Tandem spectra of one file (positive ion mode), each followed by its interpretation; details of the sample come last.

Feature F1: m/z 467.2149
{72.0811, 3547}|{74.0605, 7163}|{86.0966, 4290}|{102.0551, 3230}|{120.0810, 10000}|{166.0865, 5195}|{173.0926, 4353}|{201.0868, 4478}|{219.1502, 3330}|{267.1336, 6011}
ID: Ion formula probably C21H31N4O8+. RT = 112 s.
Assigned peaks: 267.1336: C13H19N2O4+ | 219.1502: C13H19N2O+ | 201.0868: C8H13N2O4+ | 173.0926: C7H13N2O3+ | 166.0865: C9H12NO2+ | 120.0810: C8H10N+ | 102.0551: C4H8NO2+ | 86.0966: C5H12N+ | 74.0605: C3H8NO+ | 72.0811: C4H10N+

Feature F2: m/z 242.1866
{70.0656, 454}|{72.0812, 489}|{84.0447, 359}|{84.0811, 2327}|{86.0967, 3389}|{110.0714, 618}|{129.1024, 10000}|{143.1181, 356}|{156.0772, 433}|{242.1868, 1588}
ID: [M+H-H2O]+ of C12H25N3O3; a weak lead is isoleucyl-lysine, CCC(C)C(N)C(=O)NC(CCCCN)C(=O)O or something close to it. Class: Carboxylic acids and derivatives. RT = 115 s.
Candidates, with the chance of each: 0.09 isoleucyl-lysine, CCC(C)C(N)C(=O)NC(CCCCN)C(=O)O as [M+H-H2O]+ | 0.08 3-(4-aminobutyl)-6-(2-methylpropyl)piperazine-2,5-dione, CC(C)CC1NC(=O)C(CCCCN)NC1=O as [M+H]+ | 0.83 not listed
Assigned peaks: 242.1868: C12H24N3O2+ (precursor) | 156.0772: C6H10N3O2+ (loss of C6H14) | 129.1024: C6H13N2O+ (loss of C6H11NO) | 110.0714: C5H8N3+ (loss of C7H16O2) | 86.0967: C5H12N+ (loss of C7H12N2O2) | 84.0811: C5H10N+ (loss of C7H14N2O2) | 72.0812: C4H10N+ (loss of C8H14N2O2) | 70.0656: C4H8N+ (loss of C8H16N2O2)

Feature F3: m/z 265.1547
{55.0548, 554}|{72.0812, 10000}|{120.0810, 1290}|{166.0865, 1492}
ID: [M+H]+ of C14H20N2O3; probably Valylphenylalanine, CC(C)C(N)C(=O)NC(Cc1ccccc1)C(=O)O or a near isomer. Class: Carboxylic acids and derivatives. RT = 109 s.
Candidates for C14H20N2O3 [M+H]+, with the chance of each: 0.77 Valylphenylalanine, CC(C)C(N)C(=O)NC(Cc1ccccc1)C(=O)O | 0.23 not listed
Assigned peaks: 166.0865: C9H12NO2+ (loss of C5H9NO) | 120.0810: C8H10N+ (loss of C6H11NO3) | 72.0812: C4H10N+ (loss of C10H11NO3) | 55.0548: C4H7+

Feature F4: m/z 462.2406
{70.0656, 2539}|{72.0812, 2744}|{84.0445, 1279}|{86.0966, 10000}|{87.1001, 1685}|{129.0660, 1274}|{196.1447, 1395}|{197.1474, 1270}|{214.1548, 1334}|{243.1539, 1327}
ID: Low-mass fragments fit 129.0660 C5H9N2O2+, 86.0966 C5H12N+, 84.0445 C4H6NO+, 72.0812 C4H10N+, 70.0656 C4H8N+. Possible markers: 86.0966 (leucine or isoleucine immonium), 70.0656 (proline immonium). RT = 104 s

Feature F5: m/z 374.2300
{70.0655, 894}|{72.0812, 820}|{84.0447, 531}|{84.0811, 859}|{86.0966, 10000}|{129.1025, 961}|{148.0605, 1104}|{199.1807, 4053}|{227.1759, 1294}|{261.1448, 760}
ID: [M+H]+ of C17H31N3O6; a weak lead is Ile-Ile-Glu, CCC(C)C(N)C(=O)NC(C(=O)NC(CCC(=O)O)C(=O)O)C(C)CC or something close to it. RT = 103 s.
Candidates for C17H31N3O6 [M+H]+, with the chance of each: 0.17 Ile-Ile-Glu, CCC(C)C(N)C(=O)NC(C(=O)NC(CCC(=O)O)C(=O)O)C(C)CC | 0.10 Leu-Leu-Glu, CC(C)CC(N)C(=O)NC(CC(C)C)C(=O)NC(CCC(=O)O)C(=O)O | 0.07 Ile-Leu-Glu, CCC(C)C(N)C(=O)NC(CC(C)C)C(=O)NC(CCC(=O)O)C(=O)O | 0.05 Leu-Ile-Glu, CCC(C)C(NC(=O)C(N)CC(C)C)C(=O)NC(CCC(=O)O)C(=O)O | 0.61 not listed
Assigned peaks: 261.1448: C11H21N2O5+ (loss of C6H11NO) | 227.1759: C12H23N2O2+ (loss of C5H9NO4) | 199.1807: C11H23N2O+ (loss of C6H9NO5) | 148.0605: C5H10NO4+ | 129.1025: C6H13N2O+ | 86.0966: C5H12N+ | 84.0811: C5H10N+ | 84.0447: C4H6NO+ | 72.0812: C4H10N+ | 70.0655: C4H8N+

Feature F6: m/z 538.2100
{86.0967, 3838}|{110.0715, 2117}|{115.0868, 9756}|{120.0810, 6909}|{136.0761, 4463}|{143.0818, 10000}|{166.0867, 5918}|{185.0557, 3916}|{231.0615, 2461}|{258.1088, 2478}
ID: Low-mass fragments fit 166.0867 C9H12NO2+, 143.0818 C6H11N2O2+, 136.0761 C8H10NO+, 120.0810 C8H10N+, 115.0868 C5H11N2O+, 110.0715 C5H8N3+, 86.0967 C5H12N+. Possible markers: 136.0761 (tyrosine immonium), 120.0810 (phenylalanine immonium), 110.0715 (histidine immonium). RT = 113 s

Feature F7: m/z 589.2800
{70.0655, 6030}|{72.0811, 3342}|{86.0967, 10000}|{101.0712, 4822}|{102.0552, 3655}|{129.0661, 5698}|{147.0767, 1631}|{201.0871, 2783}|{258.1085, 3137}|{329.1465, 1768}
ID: Ion C24H41N6O11+, likely [M+H]+ of C24H40N6O11; structure open. RT = 116 s.
Assigned peaks: 329.1465: C13H21N4O6+ | 258.1085: C10H16N3O5+ | 201.0871: C8H13N2O4+ | 147.0767: C5H11N2O3+ | 129.0661: C5H9N2O2+ | 102.0552: C4H8NO2+ | 101.0712: C4H9N2O+ | 86.0967: C5H12N+ | 72.0811: C4H10N+ | 70.0655: C4H8N+

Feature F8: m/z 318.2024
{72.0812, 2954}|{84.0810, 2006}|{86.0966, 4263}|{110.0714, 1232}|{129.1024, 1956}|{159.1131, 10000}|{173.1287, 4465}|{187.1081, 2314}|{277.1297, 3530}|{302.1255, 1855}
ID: [M+H]+ of C14H27N3O5; a weak lead is Ser-Val-Leu, CC(C)CC(NC(=O)C(NC(=O)C(N)CO)C(C)C)C(=O)O or something close to it. Class: Carboxylic acids and derivatives. RT = 110 s.
Candidates for C14H27N3O5 [M+H]+, with the chance of each: 0.20 Ser-Val-Ile, CCC(C)C(NC(=O)C(NC(=O)C(N)CO)C(C)C)C(=O)O | 0.15 Ser-Val-Leu, CC(C)CC(NC(=O)C(NC(=O)C(N)CO)C(C)C)C(=O)O | 0.07 Ser-Leu-Val, CC(C)CC(NC(=O)C(N)CO)C(=O)NC(C(=O)O)C(C)C | 0.58 not listed
Assigned peaks: 187.1081: C8H15N2O3+ (loss of C6H13NO2) | 173.1287: C8H17N2O2+ (loss of C6H11NO3) | 159.1131: C7H15N2O2+ (loss of C7H13NO3) | 129.1024: C6H13N2O+ (loss of C8H15NO4) | 110.0714: C5H8N3+ | 86.0966: C5H12N+ | 84.0810: C5H10N+ | 72.0812: C4H10N+

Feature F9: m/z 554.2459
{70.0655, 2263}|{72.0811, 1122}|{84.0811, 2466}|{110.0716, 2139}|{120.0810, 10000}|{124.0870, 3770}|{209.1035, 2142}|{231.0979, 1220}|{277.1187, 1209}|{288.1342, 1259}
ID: Ion formula probably C24H37N6O7S+. The selected precursor is its M+1 isotope peak. RT = 114 s

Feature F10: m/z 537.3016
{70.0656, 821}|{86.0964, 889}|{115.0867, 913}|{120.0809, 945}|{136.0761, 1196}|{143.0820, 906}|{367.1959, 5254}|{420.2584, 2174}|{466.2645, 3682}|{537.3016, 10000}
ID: Ion formula probably C23H42N6NaO7+. This scan alone may not settle the call. RT = 117 s.
Assigned peaks: 537.3016: C23H42N6NaO7+ (precursor) | 466.2645: C20H37N5NaO6+ (loss of C3H5NO) | 420.2584: C19H35N5NaO4+ (loss of C4H7NO3) | 367.1959: C15H28N4NaO5+ (loss of C8H14N2O2) | 143.0820: C6H11N2O2+ | 136.0761: C8H10NO+ | 120.0809: C8H10N+ | 115.0867: C5H11N2O+ | 86.0964: C5H12N+ | 70.0656: C4H8N+

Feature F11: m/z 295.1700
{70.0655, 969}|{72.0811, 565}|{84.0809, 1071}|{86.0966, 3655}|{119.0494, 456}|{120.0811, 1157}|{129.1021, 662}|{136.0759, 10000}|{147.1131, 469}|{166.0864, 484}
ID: Low-mass fragments fit 129.1021 C6H13N2O+, 120.0811 C8H10N+, 86.0966 C5H12N+, 84.0809 C5H10N+, 72.0811 C4H10N+, 70.0655 C4H8N+. Possible markers: 86.0966 (leucine or isoleucine immonium). RT = 104 s

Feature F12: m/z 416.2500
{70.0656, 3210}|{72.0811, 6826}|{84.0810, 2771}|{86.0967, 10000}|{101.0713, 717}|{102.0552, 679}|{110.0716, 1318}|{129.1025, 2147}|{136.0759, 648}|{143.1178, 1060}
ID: Ion formula probably C18H34N5O6+. RT = 110 s.
Assigned peaks: 143.1178: C7H15N2O+ | 136.0759: C8H10NO+ | 129.1025: C6H13N2O+ | 110.0716: C5H8N3+ | 102.0552: C4H8NO2+ | 101.0713: C4H9N2O+ | 86.0967: C5H12N+ | 84.0810: C5H10N+ | 72.0811: C4H10N+ | 70.0656: C4H8N+

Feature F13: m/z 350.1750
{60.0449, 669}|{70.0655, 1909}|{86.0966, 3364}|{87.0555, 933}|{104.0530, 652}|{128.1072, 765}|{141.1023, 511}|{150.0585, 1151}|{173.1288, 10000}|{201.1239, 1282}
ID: Ion C14H28N3O5S+, likely [M+H]+ of C14H27N3O5S; structure open. Class: Carboxylic acids and derivatives. RT = 111 s.
Candidates for C14H27N3O5S [M+H]+, with the chance of each: 0.30 Ser-Ile-Met, CCC(C)C(NC(=O)C(N)CO)C(=O)NC(CCSC)C(=O)O | 0.16 Ser-Leu-Met, CSCCC(NC(=O)C(CC(C)C)NC(=O)C(N)CO)C(=O)O | 0.54 not listed
Assigned peaks: 201.1239: C9H17N2O3+ (loss of C5H11NO2S) | 173.1288: C8H17N2O2+ (loss of C6H11NO3S) | 150.0585: C5H12NO2S+ | 141.1023: C7H13N2O+ | 128.1072: C7H14NO+ | 104.0530: C4H10NS+ | 87.0555: C3H7N2O+ | 86.0966: C5H12N+ | 70.0655: C4H8N+ | 60.0449: C2H6NO+

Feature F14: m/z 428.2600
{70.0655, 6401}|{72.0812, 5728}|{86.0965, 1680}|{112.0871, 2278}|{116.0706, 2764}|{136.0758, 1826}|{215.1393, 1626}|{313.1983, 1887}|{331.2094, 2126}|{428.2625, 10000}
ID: Ion C18H34N7O5+, likely [M+H]+ of C18H33N7O5; structure open. RT = 108 s.
Candidates for C18H33N7O5 [M+H]+, with the chance of each: 0.10 CC(C)C(N)C(=O)NCC(=O)NC(CCCNC(=N)N)C(=O)N1CCCC1C(=O)O (in silico) | 0.90 not listed
Assigned peaks: 428.2625: C18H34N7O5+ (precursor) | 331.2094: C13H27N6O4+ (loss of C5H7NO) | 313.1983: C13H25N6O3+ (loss of C5H9NO2) | 215.1393: C10H19N2O3+ | 136.0758: C8H10NO+ | 116.0706: C5H10NO2+ | 112.0871: C5H10N3+ | 86.0965: C5H12N+ | 72.0812: C4H10N+ | 70.0655: C4H8N+

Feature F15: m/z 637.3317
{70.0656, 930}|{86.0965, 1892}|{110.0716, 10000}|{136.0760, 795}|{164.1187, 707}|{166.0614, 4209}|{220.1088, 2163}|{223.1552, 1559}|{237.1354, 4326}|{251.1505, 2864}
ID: Low-mass fragments fit 164.1187 C9H14N3+, 136.0760 C8H10NO+, 110.0716 C5H8N3+, 86.0965 C5H12N+, 70.0656 C4H8N+. Possible markers: 110.0716 (histidine immonium), 86.0965 (leucine or isoleucine immonium). RT = 113 s

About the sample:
Organism: Mus musculus
MS platform: Q Exactive
Sample metadata: extract: methanol-water (1:1); method: reverse phase C18, positive ESI, Q Exactive; material: colon
Data set: ABX 3D Mouse Plates 1-16
Accession: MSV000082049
